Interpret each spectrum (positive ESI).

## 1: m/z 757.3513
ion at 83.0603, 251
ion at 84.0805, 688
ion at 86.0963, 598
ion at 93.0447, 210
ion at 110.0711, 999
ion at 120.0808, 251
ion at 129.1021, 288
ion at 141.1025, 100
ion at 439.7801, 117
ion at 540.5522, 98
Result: By mass alone: 141.1025 C7H13N2O+, 129.1021 C6H13N2O+, 120.0808 C8H10N+, 110.0711 C5H8N3+, 93.0447 C5H5N2+, 86.0963 C5H12N+, 84.0805 C5H10N+, 83.0603 C4H7N2+. No confident formula. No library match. The spectrum may be mixed. RT 808 s. CE 50.

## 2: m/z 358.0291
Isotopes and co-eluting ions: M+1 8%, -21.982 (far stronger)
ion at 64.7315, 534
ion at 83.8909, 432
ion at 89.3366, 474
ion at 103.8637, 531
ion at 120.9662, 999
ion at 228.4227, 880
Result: Best ion formula, uncertain: C11H14NNaO9P+. A better scan would help confirm this. Some main peaks are unassigned, so the spectrum may be mixed. RT 808 s. CE 50.

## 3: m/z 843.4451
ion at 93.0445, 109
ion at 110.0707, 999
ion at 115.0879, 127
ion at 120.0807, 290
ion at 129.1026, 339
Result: By mass alone: 129.1026 C6H13N2O+, 120.0807 C8H10N+, 110.0707 C5H8N3+, 93.0445 C5H5N2+. No confident formula. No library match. The spectrum may be mixed. RT 808 s. CE 50.

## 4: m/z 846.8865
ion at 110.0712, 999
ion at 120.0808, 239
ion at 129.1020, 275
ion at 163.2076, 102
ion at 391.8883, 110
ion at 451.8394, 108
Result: By mass alone: 129.1020 C6H13N2O+, 120.0808 C8H10N+, 110.0712 C5H8N3+. No confident formula. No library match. The spectrum may be mixed. RT 808 s. CE 50.

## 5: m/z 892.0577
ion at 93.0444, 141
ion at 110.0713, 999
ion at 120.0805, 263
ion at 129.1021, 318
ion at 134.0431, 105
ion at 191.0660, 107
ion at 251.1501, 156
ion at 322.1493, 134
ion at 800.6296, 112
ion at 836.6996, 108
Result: By mass alone: 129.1021 C6H13N2O+, 120.0805 C8H10N+, 110.0713 C5H8N3+, 93.0444 C5H5N2+. No confident formula. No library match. The spectrum may be mixed. RT 808 s. CE 50.

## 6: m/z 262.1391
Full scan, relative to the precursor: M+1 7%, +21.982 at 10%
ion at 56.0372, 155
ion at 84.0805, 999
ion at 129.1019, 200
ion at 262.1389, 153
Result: Best ion formula, uncertain: C10H20N3O5+. Confidence 0.62. RT 809 s. CE 50.
Annotated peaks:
  84.0805 C5H10N+
  129.1019 C6H13N2O+
  262.1389 C10H20N3O5+ (precursor)
Ranked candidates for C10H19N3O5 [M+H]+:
  H-Lys-Asp-OH, NCCCCC(N)C(=O)NC(CC(=O)O)C(=O)O (0.15)
  Alpha-Aspartyl-lysine, NCCCCC(NC(=O)C(N)CC(=O)O)C(=O)O (0.03)
  other (0.82)

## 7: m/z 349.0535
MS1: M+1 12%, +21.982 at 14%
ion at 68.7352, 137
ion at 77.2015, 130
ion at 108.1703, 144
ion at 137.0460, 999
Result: [M+H]+ of C10H13N4O8P; a weak lead is Inosine-5'-monophosphate, O=c1nc[nH]c2c1ncn2C1OC(COP(=O)(O)O)C(O)C1O or something close to it. A better scan would help confirm this. Confidence 0.60. RT 809 s. CE 50.
Annotated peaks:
  137.0460 C5H5N4O+
Ranked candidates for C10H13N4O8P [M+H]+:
  Inosine-5'-monophosphate, O=c1nc[nH]c2c1ncn2C1OC(COP(=O)(O)O)C(O)C1O (0.44)
  O=P(O)(O)OCC1OC(n2cnc3nc(O)ncc32)C(O)C1O (0.04)
  Inosine 2'-phosphate, O=c1nc[nH]c2c1ncn2C1OC(CO)C(O)C1OP(=O)(O)O (0.03)
  other (0.49)

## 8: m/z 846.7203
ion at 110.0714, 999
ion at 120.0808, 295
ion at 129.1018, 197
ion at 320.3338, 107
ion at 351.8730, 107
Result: By mass alone: 129.1018 C6H13N2O+, 120.0808 C8H10N+, 110.0714 C5H8N3+. No confident formula. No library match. The spectrum may be mixed. RT 810 s. CE 50.

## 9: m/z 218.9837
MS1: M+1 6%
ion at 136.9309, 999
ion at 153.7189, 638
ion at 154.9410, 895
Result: Likely inorganic or metal-containing ion. A better scan would help confirm this. Confidence 0.78. RT 810 s. CE 50.

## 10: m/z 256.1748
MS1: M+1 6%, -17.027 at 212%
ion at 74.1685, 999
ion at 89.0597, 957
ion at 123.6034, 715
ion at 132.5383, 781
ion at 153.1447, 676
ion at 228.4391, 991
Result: Composition C10H26NO6+; not identified further. Another ion of the same compound would help confirm this. Some main peaks are unassigned, so the spectrum may be mixed. RT 810 s. CE 50.

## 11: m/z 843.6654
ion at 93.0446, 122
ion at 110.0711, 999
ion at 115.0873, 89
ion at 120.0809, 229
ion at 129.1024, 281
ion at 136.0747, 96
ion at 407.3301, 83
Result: By mass alone: 129.1024 C6H13N2O+, 120.0809 C8H10N+, 110.0711 C5H8N3+, 93.0446 C5H5N2+. No confident formula. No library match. RT 810 s. CE 50.

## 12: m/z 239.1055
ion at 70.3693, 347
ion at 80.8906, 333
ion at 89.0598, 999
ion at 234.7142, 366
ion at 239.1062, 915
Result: Best ion formula, uncertain: C8H19N2O4S+. A better scan would help confirm this. The spectrum may be mixed. RT 810 s. CE 50.

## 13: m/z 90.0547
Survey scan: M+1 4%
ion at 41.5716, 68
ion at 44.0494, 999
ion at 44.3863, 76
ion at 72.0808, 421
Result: [M+H]+ of C3H7NO2; best candidate, uncertain: Alanine, CC(N)C(=O)O. Confidence 0.51. RT 810 s. CE 50.
Annotated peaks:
  44.0494 C2H6N+ loss of CH2O2
Ranked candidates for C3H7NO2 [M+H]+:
  Alanine, CC(N)C(=O)O (0.51)
  Sarcosine, CNCC(=O)O (0.13)
  other (0.36)

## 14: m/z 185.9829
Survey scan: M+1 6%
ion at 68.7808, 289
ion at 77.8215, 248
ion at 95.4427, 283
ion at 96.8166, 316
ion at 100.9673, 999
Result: Likely inorganic or metal-containing ion. A better scan would help confirm this. Confidence 0.78. RT 810 s. CE 50.

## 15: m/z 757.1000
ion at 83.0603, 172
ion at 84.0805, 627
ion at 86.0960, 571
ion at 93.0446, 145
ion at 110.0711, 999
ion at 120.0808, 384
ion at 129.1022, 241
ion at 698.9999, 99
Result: By mass alone: 129.1022 C6H13N2O+, 120.0808 C8H10N+, 110.0711 C5H8N3+, 93.0446 C5H5N2+, 86.0960 C5H12N+, 84.0805 C5H10N+, 83.0603 C4H7N2+. No confident formula. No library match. The spectrum may be mixed. RT 810 s. CE 50.

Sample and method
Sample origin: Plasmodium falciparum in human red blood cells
Mass spectrometer: Thermo Orbitrap Exploris 240
Health: infected
Time: 8 h
Material: red blood cells
Strain: PfD7-GFP
Dose: 41 µM
Sample: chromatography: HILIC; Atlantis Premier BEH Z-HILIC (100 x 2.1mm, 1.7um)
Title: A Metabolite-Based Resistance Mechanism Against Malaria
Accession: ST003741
